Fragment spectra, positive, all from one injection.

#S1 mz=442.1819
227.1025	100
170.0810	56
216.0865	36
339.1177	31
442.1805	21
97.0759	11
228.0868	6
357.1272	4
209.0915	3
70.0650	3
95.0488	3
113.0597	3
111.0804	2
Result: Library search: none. Tentative formulas, best first: C19H28N3O9+ (95% of fragment height). Top candidate: [M+H]+ of C19H27N3O9. If C19H28N3O9+: peaks explained: 339.1177 C15H19N2O7+, 228.0868 C10H14NO5+, 227.1025 C10H15N2O4+, 216.0865 C9H14NO5+, 170.0810 C8H12NO3+, 97.0759 C5H9N2+. RT = 124 s

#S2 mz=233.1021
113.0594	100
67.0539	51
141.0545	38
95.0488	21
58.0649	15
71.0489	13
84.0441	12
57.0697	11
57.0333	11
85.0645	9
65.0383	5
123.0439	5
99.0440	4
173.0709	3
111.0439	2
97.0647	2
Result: Likely formula C10H16O6 ([M+H]+, ion C10H17O6+). Confidence 0.83. RT = 112 s.
Annotated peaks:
m/z 141.0545 C7H9O3+ loss of C3H8O3
m/z 123.0439 C7H7O2+ loss of C3H10O4
m/z 113.0594 C6H9O2+ loss of C4H8O4
m/z 95.0488 C6H7O+ loss of C4H10O5
m/z 85.0645 C5H9O+ loss of C5H8O5
m/z 71.0489 C4H7O+ loss of C6H10O5
m/z 67.0539 C5H7+ loss of C5H10O6
m/z 65.0383 C5H5+ loss of C5H12O6
m/z 57.0697 C4H9+ loss of C6H8O6
m/z 57.0333 C3H5O+ loss of C7H12O5
Structure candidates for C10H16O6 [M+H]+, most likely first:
[5-(acetyloxymethyl)-1,4-dioxan-2-yl]methyl acetate, CC(=O)OCC1COC(COC(C)=O)CO1 (20%)
not listed (80%)

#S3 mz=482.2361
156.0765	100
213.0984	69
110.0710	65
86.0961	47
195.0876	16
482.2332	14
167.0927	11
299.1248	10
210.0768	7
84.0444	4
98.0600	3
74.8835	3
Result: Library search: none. Formula: undetermined. By mass alone: 167.0927 C7H11N4O+, 156.0765 C6H10N3O2+, 110.0710 C5H8N3+, 86.0961 C5H12N+. Commonly read as 110.0710 (histidine immonium), 86.0961 (leucine or isoleucine immonium), though other structures fit. RT = 128 s

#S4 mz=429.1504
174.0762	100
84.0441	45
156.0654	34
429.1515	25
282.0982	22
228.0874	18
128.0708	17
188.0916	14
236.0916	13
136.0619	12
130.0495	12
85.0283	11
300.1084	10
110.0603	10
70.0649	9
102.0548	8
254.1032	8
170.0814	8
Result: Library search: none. Formula: undetermined. Losses from the precursor: C5H7NO3 to 300.1084. By mass alone: 174.0762 C7H12NO4+, 170.0814 C8H12NO3+, 156.0654 C7H10NO3+, 136.0619 C5H6N5+, 130.0495 C5H8NO3+, 128.0708 C6H10NO2+, 110.0603 C6H8NO+, 102.0548 C4H8NO2+, 85.0283 C4H5O2+, 84.0441 C4H6NO+, 70.0649 C4H8N+. Commonly read as 84.0441 (glutamate or glutamine fragment), though other structures fit. RT = 106 s

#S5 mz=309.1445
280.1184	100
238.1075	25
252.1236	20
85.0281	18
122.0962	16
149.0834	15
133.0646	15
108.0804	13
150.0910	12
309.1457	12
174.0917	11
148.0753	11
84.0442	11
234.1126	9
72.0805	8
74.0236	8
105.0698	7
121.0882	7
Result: Likely formula C15H20N2O5 ([M+H]+, ion C15H21N2O5+). Confidence 0.81. RT = 127 s.
Annotated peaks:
m/z 309.1457 precursor
m/z 280.1184 C14H18NO5+ loss of CH3N
m/z 252.1236 C13H18NO4+ loss of C2H3NO
m/z 238.1075 C12H16NO4+ loss of C3H5NO
m/z 234.1126 C13H16NO3+ loss of C2H5NO2
m/z 174.0917 C11H12NO+ loss of C4H9NO4
m/z 150.0910 C9H12NO+ loss of C6H9NO4
m/z 149.0834 C9H11NO+•
m/z 148.0753 C9H10NO+ loss of C6H11NO4
m/z 133.0646 C9H9O+ loss of C6H12N2O4
m/z 122.0962 C8H12N+ loss of C7H9NO5
m/z 108.0804 C7H10N+
m/z 105.0698 C8H9+
m/z 85.0281 C4H5O2+
m/z 84.0442 C4H6NO+
m/z 74.0236 C2H4NO2+
m/z 72.0805 C4H10N+

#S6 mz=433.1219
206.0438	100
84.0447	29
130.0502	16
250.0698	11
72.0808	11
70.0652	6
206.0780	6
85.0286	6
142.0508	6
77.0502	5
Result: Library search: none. Tentative formulas, best first: C18H22N2NaO9+ (88% of fragment height). By mass alone: 85.0286 C4H5O2+, 84.0447 C4H6NO+, 72.0808 C4H10N+, 70.0652 C4H8N+. Commonly read as 84.0447 (glutamate or glutamine fragment), though other structures fit. RT = 116 s

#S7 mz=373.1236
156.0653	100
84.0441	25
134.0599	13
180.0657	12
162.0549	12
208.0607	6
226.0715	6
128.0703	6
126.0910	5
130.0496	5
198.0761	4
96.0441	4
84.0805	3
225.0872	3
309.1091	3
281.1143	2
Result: Likely formula C15H20N2O9 ([M+H]+, ion C15H21N2O9+). Confidence 0.76. RT = 107 s.
Annotated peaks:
m/z 226.0715 C10H12NO5+ loss of C5H9NO4
m/z 208.0607 C10H10NO4+ loss of C5H11NO5
m/z 198.0761 C9H12NO4+ loss of C6H9NO5
m/z 180.0657 C9H10NO3+ loss of C6H11NO6
m/z 162.0549 C9H8NO2+
m/z 156.0653 C7H10NO3+
m/z 134.0599 C8H8NO+
m/z 130.0496 C5H8NO3+
m/z 128.0703 C6H10NO2+
m/z 126.0910 C7H12NO+
m/z 84.0441 C4H6NO+

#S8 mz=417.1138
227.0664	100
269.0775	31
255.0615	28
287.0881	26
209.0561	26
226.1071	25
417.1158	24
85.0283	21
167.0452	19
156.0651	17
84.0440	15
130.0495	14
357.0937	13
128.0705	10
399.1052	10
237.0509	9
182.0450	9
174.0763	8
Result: Best ion formula, uncertain: C16H21N2O11+. Confidence 0.83. RT = 114 s.
Annotated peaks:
m/z 417.1158 precursor
m/z 255.0615 C10H11N2O6+ loss of C6H10O5
m/z 237.0509 C10H9N2O5+ loss of C6H12O6
m/z 227.0664 C9H11N2O5+ loss of C7H10O6
m/z 226.1071 C11H16NO4+ loss of C5H5NO7
m/z 209.0561 C9H9N2O4+
m/z 182.0450 C8H8NO4+
m/z 174.0763 C7H12NO4+
m/z 167.0452 C7H7N2O3+
m/z 156.0651 C7H10NO3+
m/z 130.0495 C5H8NO3+
m/z 128.0705 C6H10NO2+
m/z 85.0283 C4H5O2+
m/z 84.0440 C4H6NO+

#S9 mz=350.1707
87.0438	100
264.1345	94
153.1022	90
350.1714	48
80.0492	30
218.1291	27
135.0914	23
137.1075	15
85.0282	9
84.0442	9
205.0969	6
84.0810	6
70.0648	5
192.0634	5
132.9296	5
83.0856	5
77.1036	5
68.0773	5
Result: Best ion formula, uncertain: C17H24N3O5+. This ion alone may not settle the call. Confidence 0.54. RT = 117 s.
Annotated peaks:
m/z 350.1714 precursor
m/z 264.1345 C13H18N3O3+ loss of C4H6O2
m/z 218.1291 C12H16N3O+ loss of C5H8O4
m/z 205.0969 C11H13N2O2+ loss of C6H11NO3
m/z 153.1022 C8H13N2O+ loss of C9H11NO4
m/z 137.1075 C8H13N2+
m/z 135.0914 C8H11N2+
m/z 87.0438 C4H7O2+
m/z 85.0282 C4H5O2+
m/z 84.0810 C5H10N+
m/z 84.0442 C4H6NO+
m/z 83.0856 C6H11+
m/z 80.0492 C5H6N+
m/z 70.0648 C4H8N+

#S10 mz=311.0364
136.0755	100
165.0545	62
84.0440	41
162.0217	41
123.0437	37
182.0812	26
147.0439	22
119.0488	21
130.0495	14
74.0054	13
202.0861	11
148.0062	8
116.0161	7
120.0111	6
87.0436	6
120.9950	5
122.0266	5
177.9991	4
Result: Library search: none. Tentative formulas, best first: C9H15N2O6S2+ (90% of fragment height). Top candidate: [M+H]+ of C9H14N2O6S2. If C9H15N2O6S2+: fragment formulas: 177.9991 C5H8NO2S2+, 165.0545 C9H9O3+, 162.0217 C5H8NO3S+, 148.0062 C4H6NO3S+, 147.0439 C9H7O2+, 136.0755 C8H10NO+, 130.0495 C5H8NO3+, 123.0437 C7H7O2+, 122.0266 C3H8NO2S+, 120.9950 C3H5O3S+, 120.0111 C3H6NO2S+, 119.0488 C8H7O+, 116.0161 C4H6NOS+, 87.0436 C4H7O2+, 84.0440 C4H6NO+, 74.0054 C2H4NS+. RT = 106 s

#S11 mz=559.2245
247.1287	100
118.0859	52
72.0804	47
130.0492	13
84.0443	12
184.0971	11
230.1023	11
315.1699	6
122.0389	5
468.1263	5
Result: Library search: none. Tentative formulas, best first: C23H35N4O12+ (95% of fragment height). By mass alone: 130.0492 C5H8NO3+, 118.0859 C5H12NO2+, 84.0443 C4H6NO+, 72.0804 C4H10N+. RT = 112 s

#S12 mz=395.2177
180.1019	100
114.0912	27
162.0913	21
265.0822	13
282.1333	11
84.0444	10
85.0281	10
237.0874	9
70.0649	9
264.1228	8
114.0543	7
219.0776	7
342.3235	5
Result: Best ion formula, uncertain: C20H31N2O6+. Confidence 0.73. RT = 128 s.
Annotated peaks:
m/z 282.1333 C14H20NO5+ loss of C6H11NO
m/z 265.0822 C12H13N2O5+ loss of C8H18O
m/z 264.1228 C14H18NO4+ loss of C6H13NO2
m/z 237.0874 C11H13N2O4+ loss of C9H18O2
m/z 180.1019 C10H14NO2+
m/z 162.0913 C10H12NO+
m/z 114.0912 C6H12NO+
m/z 114.0543 C5H8NO2+
m/z 85.0281 C4H5O2+
m/z 84.0444 C4H6NO+
m/z 70.0649 C4H8N+

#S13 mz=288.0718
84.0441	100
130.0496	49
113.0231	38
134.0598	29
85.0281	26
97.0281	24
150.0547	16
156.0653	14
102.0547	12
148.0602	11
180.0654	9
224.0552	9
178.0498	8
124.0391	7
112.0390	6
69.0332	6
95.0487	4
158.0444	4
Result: Likely formula C11H13NO8 ([M+H]+, ion C11H14NO8+). Confidence 0.75. RT = 109 s.
Annotated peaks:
m/z 224.0552 C10H10NO5+ loss of CH2O2 + H2O
m/z 180.0654 C9H10NO3+ loss of C2H4O5
m/z 178.0498 C9H8NO3+ loss of C2H6O5
m/z 156.0653 C7H10NO3+ loss of C4H4O5
m/z 150.0547 C8H8NO2+ loss of C3H6O6
m/z 148.0602 C5H10NO4+ loss of C6H4O4
m/z 134.0598 C8H8NO+ loss of C3H6O7
m/z 130.0496 C5H8NO3+ loss of C6H6O5
m/z 124.0391 C6H6NO2+ loss of C5H8O6
m/z 113.0231 C5H5O3+ loss of C6H9NO5
m/z 112.0390 C5H6NO2+ loss of C6H8O6
m/z 102.0547 C4H8NO2+ loss of C7H6O6
m/z 97.0281 C5H5O2+ loss of C6H9NO6
m/z 95.0487 C6H7O+ loss of C5H7NO7
m/z 85.0281 C4H5O2+
m/z 84.0441 C4H6NO+
m/z 69.0332 C4H5O+

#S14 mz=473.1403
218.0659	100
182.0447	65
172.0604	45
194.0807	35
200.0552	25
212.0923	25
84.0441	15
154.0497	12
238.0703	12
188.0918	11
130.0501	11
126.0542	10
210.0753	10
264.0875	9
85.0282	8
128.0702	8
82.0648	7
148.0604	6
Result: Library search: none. Tentative formulas, best first: C19H25N2O12+ (88% of fragment height). Top candidate: [M+H]+ of C19H24N2O12. If C19H25N2O12+: main product ions: 238.0703 C11H12NO5+, 218.0659 C8H12NO6+, 212.0923 C10H14NO4+, 210.0753 C10H12NO4+, 200.0552 C8H10NO5+, 194.0807 C10H12NO3+, 188.0918 C8H14NO4+, 182.0447 C8H8NO4+, 172.0604 C7H10NO4+, 154.0497 C7H8NO3+, 148.0604 C5H10NO4+, 130.0501 C5H8NO3+, 128.0702 C6H10NO2+, 126.0542 C6H8NO2+, 85.0282 C4H5O2+, 84.0441 C4H6NO+, 82.0648 C5H8N+. RT = 95 s

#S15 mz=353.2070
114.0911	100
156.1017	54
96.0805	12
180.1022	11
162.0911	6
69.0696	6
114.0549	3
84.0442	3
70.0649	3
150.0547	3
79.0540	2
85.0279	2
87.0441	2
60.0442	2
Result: Best ion formula, uncertain: C18H29N2O5+. Confidence 0.63. RT = 123 s.
Annotated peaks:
m/z 180.1022 C10H14NO2+ loss of C8H15NO3
m/z 162.0911 C10H12NO+ loss of C8H17NO4
m/z 156.1017 C8H14NO2+ loss of C10H15NO3
m/z 114.0911 C6H12NO+
m/z 96.0805 C6H10N+
m/z 69.0696 C5H9+

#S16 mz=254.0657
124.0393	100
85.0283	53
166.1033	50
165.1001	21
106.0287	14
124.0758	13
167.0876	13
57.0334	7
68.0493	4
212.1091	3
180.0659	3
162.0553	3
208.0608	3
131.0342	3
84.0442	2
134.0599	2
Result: Likely formula C11H11NO6 ([M+H]+, ion C11H12NO6+). Confidence 0.74. RT = 104 s.
Annotated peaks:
m/z 124.0758 C7H10NO+ loss of C4H2O5
m/z 124.0393 C6H6NO2+ loss of C5H6O4
m/z 106.0287 C6H4NO+ loss of C5H8O5
m/z 85.0283 C4H5O2+ loss of C7H7NO4
m/z 57.0334 C3H5O+ loss of C8H7NO5
Structure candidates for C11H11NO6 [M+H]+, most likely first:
COC(=O)C=CC(=O)OCC1=CC(=O)NC(=O)C1 (12%)
COC(=O)C=CC(=O)OCCN1C(=O)C=CC1=O (in silico) (3%)
1-O-methyl 4-O-(pyridine-3-carbonyl) 2-hydroxybutanedioate, COC(=O)C(O)CC(=O)OC(=O)c1cccnc1 (3%)
not listed (82%)

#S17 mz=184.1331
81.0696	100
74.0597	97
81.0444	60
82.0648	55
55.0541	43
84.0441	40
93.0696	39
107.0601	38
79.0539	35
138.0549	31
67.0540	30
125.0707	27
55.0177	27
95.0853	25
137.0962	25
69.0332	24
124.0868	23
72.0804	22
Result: Likely formula C10H17NO2 ([M+H]+, ion C10H18NO2+). Confidence 0.84. RT = 97 s.
Annotated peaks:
m/z 137.0962 C9H13O+ loss of CH5NO
m/z 95.0853 C7H11+ loss of C3H7NO2
m/z 93.0696 C7H9+ loss of C3H9NO2
m/z 84.0441 C4H6NO+ loss of C6H12O
m/z 82.0648 C5H8N+ loss of C5H10O2
m/z 81.0696 C6H9+ loss of C4H9NO2
m/z 79.0539 C6H7+ loss of C4H11NO2
m/z 74.0597 C3H8NO+ loss of C7H10O
m/z 72.0804 C4H10N+ loss of C6H8O2
m/z 69.0332 C4H5O+ loss of C6H13NO
m/z 67.0540 C5H7+ loss of C5H11NO2
m/z 55.0541 C4H7+ loss of C6H11NO2
m/z 55.0177 C3H3O+ loss of C7H15NO

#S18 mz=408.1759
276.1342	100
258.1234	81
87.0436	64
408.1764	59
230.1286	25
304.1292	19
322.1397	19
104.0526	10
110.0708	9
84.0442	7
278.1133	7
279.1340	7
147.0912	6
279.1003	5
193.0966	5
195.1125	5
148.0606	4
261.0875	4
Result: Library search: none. Tentative formulas, best first: C19H26N3O7+ (93% of fragment height). Losses from the precursor: C5H8O4 to 276.1342. By mass alone: 147.0912 C9H11N2+, 110.0708 C5H8N3+, 87.0436 C4H7O2+, 84.0442 C4H6NO+. RT = 101 s

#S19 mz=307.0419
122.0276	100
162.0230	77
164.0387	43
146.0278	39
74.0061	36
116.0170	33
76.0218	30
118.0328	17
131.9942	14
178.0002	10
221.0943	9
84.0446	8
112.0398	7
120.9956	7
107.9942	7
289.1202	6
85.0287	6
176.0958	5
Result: [M+H-H2O]+ of C10H16N2O6S2; best candidate, uncertain: N,N'-Diacetyl-L-cystine, CC(=O)NC(CSSCC(NC(C)=O)C(=O)O)C(=O)O. This ion alone may not settle the call. Confidence 0.52. RT = 120 s.
Annotated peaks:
m/z 146.0278 C5H8NO2S+ loss of C5H7NO3S
m/z 131.9942 C4H6NS2+ loss of C6H9NO5
m/z 122.0276 C3H8NO2S+ loss of C7H7NO3S
m/z 120.9956 C3H5O3S+ loss of C7H10N2O2S
m/z 118.0328 C4H8NOS+ loss of C6H7NO4S
m/z 116.0170 C4H6NOS+ loss of C6H9NO4S
m/z 112.0398 C5H6NO2+ loss of C5H9NO3S2
m/z 107.9942 C2H6NS2+ loss of C8H9NO5
m/z 85.0287 C4H5O2+
m/z 84.0446 C4H6NO+
m/z 76.0218 C2H6NS+
m/z 74.0061 C2H4NS+

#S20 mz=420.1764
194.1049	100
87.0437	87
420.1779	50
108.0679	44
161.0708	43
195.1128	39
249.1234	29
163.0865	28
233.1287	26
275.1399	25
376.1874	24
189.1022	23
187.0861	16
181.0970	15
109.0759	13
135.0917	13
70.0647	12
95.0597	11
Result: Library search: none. Formula: undetermined. By mass alone: 135.0917 C8H11N2+, 109.0759 C6H9N2+, 95.0597 C5H7N2+, 87.0437 C4H7O2+, 70.0647 C4H8N+. RT = 103 s

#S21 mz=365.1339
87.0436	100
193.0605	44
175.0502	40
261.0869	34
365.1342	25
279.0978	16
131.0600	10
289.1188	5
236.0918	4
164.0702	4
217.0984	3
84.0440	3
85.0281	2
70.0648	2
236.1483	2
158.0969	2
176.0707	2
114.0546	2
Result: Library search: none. Tentative formulas, best first: C17H21N2O7+ (92% of fragment height). By mass alone: 131.0600 C8H7N2+, 87.0436 C4H7O2+. RT = 108 s

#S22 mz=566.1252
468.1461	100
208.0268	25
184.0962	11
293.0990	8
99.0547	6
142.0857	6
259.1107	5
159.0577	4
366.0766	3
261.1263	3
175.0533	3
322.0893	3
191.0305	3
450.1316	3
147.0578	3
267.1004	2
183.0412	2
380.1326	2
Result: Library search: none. Formula: undetermined. By mass alone: 142.0857 C7H12NO2+, 99.0547 C4H7N2O+. RT = 125 s

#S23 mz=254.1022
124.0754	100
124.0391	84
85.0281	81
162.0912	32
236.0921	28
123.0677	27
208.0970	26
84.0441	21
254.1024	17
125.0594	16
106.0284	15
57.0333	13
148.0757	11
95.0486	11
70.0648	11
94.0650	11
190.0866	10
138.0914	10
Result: [M+H]+ of C12H15NO5; best candidate, uncertain: 2-(2,6-dimethyl-4-oxo-1-pyridinyl)pentanedioic acid, Cc1cc(=O)cc(C)n1C(CCC(=O)O)C(=O)O. Confidence 0.63. RT = 123 s.
Annotated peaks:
m/z 254.1024 precursor
m/z 236.0921 C12H14NO4+ loss of H2O
m/z 208.0970 C11H14NO3+ loss of CH2O2
m/z 190.0866 C11H12NO2+ loss of CH2O2 + H2O
m/z 162.0912 C10H12NO+ loss of C2H4O4
m/z 148.0757 C9H10NO+ loss of C3H6O4
m/z 138.0914 C8H12NO+ loss of C4H4O4
m/z 125.0594 C7H9O2+ loss of C5H7NO3
m/z 124.0754 C7H10NO+ loss of C5H6O4
m/z 124.0391 C6H6NO2+ loss of C6H10O3
m/z 123.0677 C7H9NO+•
m/z 106.0284 C6H4NO+ loss of C6H12O4
m/z 95.0486 C6H7O+ loss of C6H9NO4
m/z 94.0650 C6H8N+ loss of C6H8O5
m/z 85.0281 C4H5O2+ loss of C8H11NO3
m/z 84.0441 C4H6NO+ loss of C8H10O4
m/z 70.0648 C4H8N+ loss of C8H8O5
m/z 57.0333 C3H5O+ loss of C9H11NO4
Structure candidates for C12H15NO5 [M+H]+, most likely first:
2-(2,6-dimethyl-4-oxo-1-pyridinyl)pentanedioic acid, Cc1cc(=O)cc(C)n1C(CCC(=O)O)C(=O)O (63%)
not listed (37%)

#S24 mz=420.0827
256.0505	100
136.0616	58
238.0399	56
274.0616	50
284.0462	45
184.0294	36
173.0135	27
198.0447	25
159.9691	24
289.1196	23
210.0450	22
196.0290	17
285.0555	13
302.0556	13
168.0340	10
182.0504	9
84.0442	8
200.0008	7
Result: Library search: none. Formula: undetermined. By mass alone: 136.0616 C5H6N5+, 84.0442 C4H6NO+. Commonly read as 136.0616 (protonated adenine), though other structures fit. RT = 118 s

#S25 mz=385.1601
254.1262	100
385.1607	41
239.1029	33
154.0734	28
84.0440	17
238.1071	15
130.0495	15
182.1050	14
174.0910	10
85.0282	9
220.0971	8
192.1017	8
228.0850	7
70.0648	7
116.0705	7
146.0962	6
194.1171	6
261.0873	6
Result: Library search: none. Formula: undetermined. Losses from the precursor: C6H10O4 to 239.1029. By mass alone: 146.0962 C10H12N+, 130.0495 C5H8NO3+, 116.0705 C5H10NO2+, 85.0282 C4H5O2+, 84.0440 C4H6NO+, 70.0648 C4H8N+. Commonly read as 84.0440 (glutamate or glutamine fragment), though other structures fit. RT = 112 s

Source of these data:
Species: Amycolatopsis japonicum
Acquired on: Orbitrap ID-X
Preparation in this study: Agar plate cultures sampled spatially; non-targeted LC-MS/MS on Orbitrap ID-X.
Setting: agar plate
Title: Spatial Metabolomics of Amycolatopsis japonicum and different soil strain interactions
